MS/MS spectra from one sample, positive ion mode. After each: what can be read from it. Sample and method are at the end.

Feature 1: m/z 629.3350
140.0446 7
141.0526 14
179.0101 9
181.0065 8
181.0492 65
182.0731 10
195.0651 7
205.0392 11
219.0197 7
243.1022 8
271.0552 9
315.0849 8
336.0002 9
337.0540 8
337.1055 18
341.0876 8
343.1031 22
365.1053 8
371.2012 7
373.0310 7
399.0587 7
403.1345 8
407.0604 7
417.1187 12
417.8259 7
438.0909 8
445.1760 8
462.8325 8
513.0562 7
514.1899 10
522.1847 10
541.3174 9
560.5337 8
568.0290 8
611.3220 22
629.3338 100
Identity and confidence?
Losses from the precursor: H2O to 611.3220. By mass alone: 140.0446 C5H6N3O2+. No formula scored well. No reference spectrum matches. tR 163 s.

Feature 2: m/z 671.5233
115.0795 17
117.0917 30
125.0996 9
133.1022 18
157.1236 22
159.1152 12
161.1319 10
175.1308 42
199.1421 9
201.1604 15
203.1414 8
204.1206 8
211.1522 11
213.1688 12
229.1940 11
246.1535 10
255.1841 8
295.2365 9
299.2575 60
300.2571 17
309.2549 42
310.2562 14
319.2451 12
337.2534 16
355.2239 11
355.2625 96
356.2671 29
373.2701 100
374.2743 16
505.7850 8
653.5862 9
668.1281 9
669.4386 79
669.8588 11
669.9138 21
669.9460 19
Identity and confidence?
Ion formula C42H71O6+; adduct and structure open. This scan alone may not settle the call. tR 523 s.

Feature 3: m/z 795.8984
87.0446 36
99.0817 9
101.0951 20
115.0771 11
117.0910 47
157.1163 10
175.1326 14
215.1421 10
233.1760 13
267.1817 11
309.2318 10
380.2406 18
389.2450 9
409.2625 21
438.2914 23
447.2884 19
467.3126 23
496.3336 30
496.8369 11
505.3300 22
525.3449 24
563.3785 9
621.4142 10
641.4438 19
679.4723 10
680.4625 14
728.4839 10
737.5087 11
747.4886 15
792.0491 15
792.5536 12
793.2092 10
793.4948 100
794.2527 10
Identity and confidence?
By mass alone: 117.0910 C6H13O2+, 87.0446 C4H7O2+. No formula scored well. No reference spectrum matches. tR 625 s.

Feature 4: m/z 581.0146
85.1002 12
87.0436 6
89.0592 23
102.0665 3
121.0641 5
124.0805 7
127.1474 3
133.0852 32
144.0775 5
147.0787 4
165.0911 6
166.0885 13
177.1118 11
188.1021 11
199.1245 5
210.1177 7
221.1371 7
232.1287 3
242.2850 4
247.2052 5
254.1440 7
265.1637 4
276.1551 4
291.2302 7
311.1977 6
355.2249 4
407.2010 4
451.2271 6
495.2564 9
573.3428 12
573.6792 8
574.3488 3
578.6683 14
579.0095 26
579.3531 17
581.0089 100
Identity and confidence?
By mass alone: 127.1474 C9H19+, 89.0592 C4H9O2+, 87.0436 C4H7O2+, 85.1002 C6H13+. Possible markers: 89.0592 (polyethylene glycol unit). No formula scored well. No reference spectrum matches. tR 365 s.

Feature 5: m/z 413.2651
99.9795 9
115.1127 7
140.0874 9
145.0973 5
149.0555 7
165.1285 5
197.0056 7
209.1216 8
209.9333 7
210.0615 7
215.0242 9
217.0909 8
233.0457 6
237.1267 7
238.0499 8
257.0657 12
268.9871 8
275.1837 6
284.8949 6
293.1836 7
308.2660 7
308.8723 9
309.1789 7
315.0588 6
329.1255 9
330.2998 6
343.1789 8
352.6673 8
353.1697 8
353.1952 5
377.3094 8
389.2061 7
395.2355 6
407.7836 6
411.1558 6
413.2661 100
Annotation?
Tentative composition C24H38NaO4+. This scan alone may not settle the call. tR 298 s.

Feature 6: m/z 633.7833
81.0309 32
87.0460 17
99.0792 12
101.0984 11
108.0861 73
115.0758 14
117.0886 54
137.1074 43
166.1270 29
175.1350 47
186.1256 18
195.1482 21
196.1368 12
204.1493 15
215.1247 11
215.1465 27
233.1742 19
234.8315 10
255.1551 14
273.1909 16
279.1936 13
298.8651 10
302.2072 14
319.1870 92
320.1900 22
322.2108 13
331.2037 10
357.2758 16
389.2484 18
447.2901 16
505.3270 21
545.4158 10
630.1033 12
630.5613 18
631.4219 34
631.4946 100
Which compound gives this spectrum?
By mass alone: 137.1074 C8H13N2+, 115.0758 C6H11O2+. No formula scored well. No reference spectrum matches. tR 588 s.

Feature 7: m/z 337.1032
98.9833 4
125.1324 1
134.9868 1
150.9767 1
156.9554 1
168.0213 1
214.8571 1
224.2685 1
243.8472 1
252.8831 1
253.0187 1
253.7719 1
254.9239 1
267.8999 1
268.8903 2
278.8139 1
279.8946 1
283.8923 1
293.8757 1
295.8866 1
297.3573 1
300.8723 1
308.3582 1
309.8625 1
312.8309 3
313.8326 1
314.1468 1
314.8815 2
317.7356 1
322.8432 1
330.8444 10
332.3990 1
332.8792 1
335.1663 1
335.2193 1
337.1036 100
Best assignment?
Tentative composition C18H18NaO5+. Another ion of the same compound would help confirm this. tR 684 s.

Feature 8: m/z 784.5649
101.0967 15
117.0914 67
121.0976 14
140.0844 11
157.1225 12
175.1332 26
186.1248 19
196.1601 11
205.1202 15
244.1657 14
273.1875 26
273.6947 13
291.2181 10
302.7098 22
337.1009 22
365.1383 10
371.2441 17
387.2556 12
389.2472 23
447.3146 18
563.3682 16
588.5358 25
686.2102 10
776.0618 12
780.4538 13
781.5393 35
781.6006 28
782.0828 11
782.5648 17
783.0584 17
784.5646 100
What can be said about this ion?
By mass alone: 157.1225 C9H17O2+, 117.0914 C6H13O2+, 101.0967 C6H13O+. No formula scored well. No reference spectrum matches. tR 511 s.

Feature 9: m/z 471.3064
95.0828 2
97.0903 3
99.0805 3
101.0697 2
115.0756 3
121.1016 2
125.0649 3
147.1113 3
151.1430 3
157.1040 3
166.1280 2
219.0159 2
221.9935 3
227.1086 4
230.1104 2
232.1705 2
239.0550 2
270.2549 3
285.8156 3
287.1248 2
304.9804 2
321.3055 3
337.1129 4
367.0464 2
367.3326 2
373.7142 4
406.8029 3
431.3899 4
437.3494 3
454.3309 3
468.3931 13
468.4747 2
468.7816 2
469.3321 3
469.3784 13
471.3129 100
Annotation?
By mass alone: 121.1016 C9H13+, 115.0756 C6H11O2+, 99.0805 C6H11O+. No formula scored well. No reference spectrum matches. tR 520 s.

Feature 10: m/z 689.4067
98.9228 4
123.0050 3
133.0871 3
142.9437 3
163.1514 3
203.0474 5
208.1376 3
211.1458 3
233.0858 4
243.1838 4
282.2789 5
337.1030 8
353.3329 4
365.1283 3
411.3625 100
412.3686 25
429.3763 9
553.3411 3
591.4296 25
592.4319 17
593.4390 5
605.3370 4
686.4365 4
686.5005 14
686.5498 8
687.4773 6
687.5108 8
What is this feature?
Tentative composition C35H62O11P+. This scan alone may not settle the call. Estimated probability 0.85. tR 429 s.
Peak assignments: 203.0474 = C8H12O4P+ | 337.1030 = C13H22O8P+ | 411.3625 = C29H47O+ | 592.4319 = C35H60O7+• | 593.4390 = C35H61O7+ (loss of HO4P)

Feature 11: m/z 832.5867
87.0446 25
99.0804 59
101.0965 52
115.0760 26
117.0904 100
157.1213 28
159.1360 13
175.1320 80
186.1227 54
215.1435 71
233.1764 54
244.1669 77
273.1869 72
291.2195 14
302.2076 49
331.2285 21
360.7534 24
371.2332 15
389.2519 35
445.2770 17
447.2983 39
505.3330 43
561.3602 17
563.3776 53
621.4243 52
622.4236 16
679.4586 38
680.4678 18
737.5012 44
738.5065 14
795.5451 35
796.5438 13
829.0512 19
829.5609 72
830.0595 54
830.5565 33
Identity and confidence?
A weak lead: PC 40:7, C48H82NO8P, [M+H]+. This spectrum alone may not be enough to confirm it. Estimated probability 0.53. tR 540 s.
Peak assignments: 87.0446 = C4H7O2+ | 99.0804 = C6H11O+ | 101.0965 = C6H13O+ | 115.0760 = C6H11O2+ | 117.0904 = C6H13O2+ | 157.1213 = C9H17O2+ | 175.1320 = C9H19O3+ | 215.1435 = C15H19O+ | 233.1764 = C15H23NO+• | 291.2195 = C18H29NO2+• | 371.2332 = C20H36O4P+ | 447.2983 = C26H41NO5+• | 505.3330 = C29H48NO4P+• | 561.3602 = C32H52NO5P+• | 621.4243 = C36H62O6P+ | 622.4236 = C35H61NO6P+ | 679.4586 = C38H66NO7P+• | 680.4678 = C38H67NO7P+ | 737.5012 = C41H72NO8P+•

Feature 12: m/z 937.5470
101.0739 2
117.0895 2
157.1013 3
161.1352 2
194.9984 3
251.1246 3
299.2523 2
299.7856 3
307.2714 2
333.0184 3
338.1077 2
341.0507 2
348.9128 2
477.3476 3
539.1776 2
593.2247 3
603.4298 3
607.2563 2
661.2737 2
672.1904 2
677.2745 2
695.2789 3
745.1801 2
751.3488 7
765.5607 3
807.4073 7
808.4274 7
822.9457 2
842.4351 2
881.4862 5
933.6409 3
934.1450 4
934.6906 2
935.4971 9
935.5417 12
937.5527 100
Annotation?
Losses from the precursor: C4H8 to 881.4862. By mass alone: 157.1013 C12H13+. No formula scored well. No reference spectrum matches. tR 545 s.

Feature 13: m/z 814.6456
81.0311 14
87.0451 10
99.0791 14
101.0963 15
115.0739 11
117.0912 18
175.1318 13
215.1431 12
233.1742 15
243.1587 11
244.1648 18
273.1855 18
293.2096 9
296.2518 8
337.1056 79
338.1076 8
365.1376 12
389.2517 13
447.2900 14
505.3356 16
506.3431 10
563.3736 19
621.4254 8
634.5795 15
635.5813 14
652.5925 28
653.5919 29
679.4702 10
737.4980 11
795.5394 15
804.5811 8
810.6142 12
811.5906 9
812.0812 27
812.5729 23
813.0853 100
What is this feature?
Tentative composition C46H88NO10+. tR 531 s.

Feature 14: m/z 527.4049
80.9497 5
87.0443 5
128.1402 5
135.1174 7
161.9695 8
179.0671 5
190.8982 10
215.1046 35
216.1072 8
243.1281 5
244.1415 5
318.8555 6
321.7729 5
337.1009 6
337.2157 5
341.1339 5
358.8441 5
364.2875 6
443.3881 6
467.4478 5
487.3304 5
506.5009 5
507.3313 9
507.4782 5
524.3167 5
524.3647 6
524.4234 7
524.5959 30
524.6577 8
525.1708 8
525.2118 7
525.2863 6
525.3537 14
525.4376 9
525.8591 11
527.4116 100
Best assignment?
By mass alone: 135.1174 C10H15+, 87.0443 C4H7O2+. No formula scored well. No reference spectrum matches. tR 576 s.

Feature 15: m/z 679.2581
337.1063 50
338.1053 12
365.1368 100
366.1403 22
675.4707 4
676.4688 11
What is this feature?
Ranked ion formulas (unconfirmed): C31H44NaO15+ (score 0.11, explains 63%). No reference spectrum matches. tR 448 s.

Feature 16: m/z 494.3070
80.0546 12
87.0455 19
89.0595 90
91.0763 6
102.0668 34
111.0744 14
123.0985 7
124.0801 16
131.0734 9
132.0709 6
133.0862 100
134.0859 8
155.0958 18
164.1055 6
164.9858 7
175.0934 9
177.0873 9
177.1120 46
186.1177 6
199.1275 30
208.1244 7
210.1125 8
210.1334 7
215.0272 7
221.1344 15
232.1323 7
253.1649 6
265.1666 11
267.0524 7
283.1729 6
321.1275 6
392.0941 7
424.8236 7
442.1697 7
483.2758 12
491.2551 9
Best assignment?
By mass alone: 133.0862 C6H13O3+, 89.0595 C4H9O2+. Possible markers: 133.0862 (polyethylene glycol unit), 89.0595 (polyethylene glycol unit). No formula scored well. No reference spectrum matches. tR 197 s.

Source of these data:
Organism or sample type: Homo sapiens
Mass spectrometer: maXis
Study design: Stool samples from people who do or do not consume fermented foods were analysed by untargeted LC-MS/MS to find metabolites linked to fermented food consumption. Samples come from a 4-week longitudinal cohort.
Run details: material: feces
Study: Danone fermentation study
Accession: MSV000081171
